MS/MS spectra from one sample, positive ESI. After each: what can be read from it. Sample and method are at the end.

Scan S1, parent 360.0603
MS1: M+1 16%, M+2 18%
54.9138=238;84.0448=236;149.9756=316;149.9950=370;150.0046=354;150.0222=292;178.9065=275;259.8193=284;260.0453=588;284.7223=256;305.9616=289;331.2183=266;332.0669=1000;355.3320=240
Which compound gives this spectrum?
Precursor loses CO to 332.0669. Small ions: 84.0448 C4H6NO+. Possible markers: 84.0448 (glutamate or glutamine fragment). Elutes at 4.4 min. Collision energy 35.

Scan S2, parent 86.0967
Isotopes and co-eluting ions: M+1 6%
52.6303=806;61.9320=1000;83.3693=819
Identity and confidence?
Composition C5H12N+; not identified further. May be an in-source fragment. Some main peaks are unassigned, so the spectrum may be mixed. Elutes at 3.2 min. Collision energy 35.

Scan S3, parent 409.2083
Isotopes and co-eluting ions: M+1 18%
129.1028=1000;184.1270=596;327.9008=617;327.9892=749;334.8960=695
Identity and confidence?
Composition C19H29N4O6+; not identified further. A better scan would help confirm this. Some main peaks are unassigned, so the spectrum may be mixed. Elutes at 4.8 min. Collision energy 35.

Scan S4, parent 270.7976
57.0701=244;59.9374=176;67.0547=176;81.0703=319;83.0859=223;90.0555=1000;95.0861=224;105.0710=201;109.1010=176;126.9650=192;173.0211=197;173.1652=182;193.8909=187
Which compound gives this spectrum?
Small ions: 67.0547 C5H7+, 57.0701 C4H9+. The spectrum may be mixed. Elutes at 0.7 min. Collision energy 35.

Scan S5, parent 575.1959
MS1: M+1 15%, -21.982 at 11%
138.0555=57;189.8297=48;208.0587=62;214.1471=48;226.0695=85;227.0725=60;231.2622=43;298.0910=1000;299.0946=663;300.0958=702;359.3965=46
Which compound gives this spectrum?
Ranked ion formulas (unconfirmed): C19H36N4O14P+ (86% of fragment height). Under C19H36N4O14P+: fragments: 299.0946 C18H11N4O+, 138.0555 C7H8NO2+. Elutes at 4.4 min. Collision energy 35.

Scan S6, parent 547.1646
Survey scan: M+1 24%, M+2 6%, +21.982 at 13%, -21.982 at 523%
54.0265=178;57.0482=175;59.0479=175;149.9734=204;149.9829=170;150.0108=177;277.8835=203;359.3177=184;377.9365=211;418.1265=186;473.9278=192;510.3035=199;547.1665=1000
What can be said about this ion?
Composition C22H28N4NaO11+; not identified further. Another ion of the same compound would help confirm this. Elutes at 4.7 min. Collision energy 35.

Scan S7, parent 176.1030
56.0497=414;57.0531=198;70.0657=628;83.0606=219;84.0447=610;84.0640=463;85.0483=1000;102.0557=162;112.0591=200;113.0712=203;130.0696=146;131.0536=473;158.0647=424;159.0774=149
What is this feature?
C6H14N3O3+; most likely C6H13N3O3 as [M+H]+. No structure assigned. The spectrum may be mixed. Elutes at 0.8 min. Collision energy 35.

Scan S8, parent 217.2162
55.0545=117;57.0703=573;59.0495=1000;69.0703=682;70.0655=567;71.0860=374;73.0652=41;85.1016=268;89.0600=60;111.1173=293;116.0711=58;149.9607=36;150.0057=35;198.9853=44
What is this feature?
Small ions: 89.0600 C4H9O2+, 85.1016 C6H13+, 71.0860 C5H11+, 59.0495 C3H7O+, 57.0703 C4H9+. The spectrum may be mixed. Elutes at 2.2 min. Collision energy 35.

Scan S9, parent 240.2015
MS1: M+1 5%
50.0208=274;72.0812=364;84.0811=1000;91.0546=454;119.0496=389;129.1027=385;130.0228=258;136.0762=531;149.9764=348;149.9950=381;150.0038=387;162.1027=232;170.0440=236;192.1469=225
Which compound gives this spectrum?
No confident match or formula. Elutes at 4.8 min. Collision energy 35.

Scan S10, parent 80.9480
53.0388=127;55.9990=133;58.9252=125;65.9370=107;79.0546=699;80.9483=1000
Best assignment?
No confident match or formula. Elutes at 0.7 min. Collision energy 35.

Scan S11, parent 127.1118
57.0702=119 (C4H9+ loss of C4H6O);67.0547=567 (C5H7+ loss of C3H8O);69.0702=422 (C5H9+ loss of C3H6O);71.0494=401 (C4H7O+ loss of C4H8);79.0545=161 (C6H7+ loss of C2H8O);81.0703=438 (C6H9+ loss of C2H6O);85.0651=187 (C5H9O+ loss of C3H6);109.1017=1000 (C8H13+ loss of H2O);113.0192=152;127.1123=124 (C8H15O+ precursor)
Best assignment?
C8H15O+; most likely C8H14O as [M+H]+. No structure assigned. The spectrum may be mixed. Elutes at 4.2 min. Collision energy 35.

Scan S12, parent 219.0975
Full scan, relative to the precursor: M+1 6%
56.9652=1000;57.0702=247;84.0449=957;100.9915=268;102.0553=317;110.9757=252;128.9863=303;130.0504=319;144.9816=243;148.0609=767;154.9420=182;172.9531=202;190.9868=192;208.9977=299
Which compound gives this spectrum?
C8H15N2O5+; most likely C8H14N2O5 as [M+H]+. No structure assigned. Some main peaks are unassigned, so the spectrum may be mixed. Elutes at 0.9 min. Collision energy 35.

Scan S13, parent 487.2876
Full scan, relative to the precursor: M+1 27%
72.0812=262 (C4H10N+);86.0969=1000 (C5H12N+);86.0994=234;101.0710=261 (C4H9N2O+);129.1030=215 (C6H13N2O+);185.1651=463 (C10H21N2O+);186.0880=293 (C7H12N3O3+);187.1446=604 (C9H19N2O2+);200.9208=180;275.1359=401 (C10H19N4O5+);398.2404=237 (C18H32N5O5+ loss of C3H7NO2);408.0613=185;435.9758=230;487.2888=254 (C21H39N6O7+ precursor)
Which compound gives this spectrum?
C21H39N6O7+; most likely C21H38N6O7 as [M+H]+. No structure assigned. Class: Polypeptides. A better scan would help confirm this. Elutes at 5.3 min. Collision energy 35.

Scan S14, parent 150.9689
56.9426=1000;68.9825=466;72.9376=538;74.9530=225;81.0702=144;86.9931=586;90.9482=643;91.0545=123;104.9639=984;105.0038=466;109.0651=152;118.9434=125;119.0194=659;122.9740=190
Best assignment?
Probably not a sample metabolite as such: iron adduct ion, FeC2H7O4+. The spectrum may be mixed. Elutes at 3.8 min. Collision energy 35.

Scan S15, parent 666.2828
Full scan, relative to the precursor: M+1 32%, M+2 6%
126.0556=169 (C6H8NO2+);128.0710=602 (C6H10NO2+);138.0558=248 (C7H8NO2+);149.9961=233;173.0925=386 (C7H13N2O3+);191.1032=633 (C7H15N2O4+);298.7060=163;320.1467=349 (C12H22N3O7+);451.1302=169;458.0694=188;463.2064=1000 (C18H31N4O10+);480.3973=171;556.5359=167;648.2722=315
What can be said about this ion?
[M+H]+ of C26H43N5O15; a weak lead is CC(=O)NC1C(O)OC(CO)C(O)C1OC(C)C(=O)NC(C)C(=O)NC(CCC(=O)NC(CCCC(N)C(=O)O)C(=O)O)C(=O)O or something close to it. Elutes at 4.1 min. Collision energy 35.
Structure candidates for C26H43N5O15 [M+H]+, most likely first: CC(=O)NC1C(O)OC(CO)C(O)C1OC(C)C(=O)NC(C)C(=O)NC(CCC(=O)NC(CCCC(N)C(=O)O)C(=O)O)C(=O)O (0.43); CC(=O)NC(C=O)C(OC(C)C(=O)NC(C)C(=O)NC(CCC(=O)NC(CCCC(N)C(=O)O)C(=O)O)C(=O)O)C(O)C(O)CO (0.14); CC(=O)NC1C(O)OC(CO)C(OC(C)C(=O)NC(C)C(=O)NC(CCC(=O)NC(CCCC(N)C(=O)O)C(=O)O)C(=O)O)C1O (0.04); not listed (0.39)

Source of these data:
Sample origin: Vibrio cholerae
MS platform: Thermo Fusion Orbitrap
Method: rp pos
Strain: N16961 background
Material: bacterial cells
Study: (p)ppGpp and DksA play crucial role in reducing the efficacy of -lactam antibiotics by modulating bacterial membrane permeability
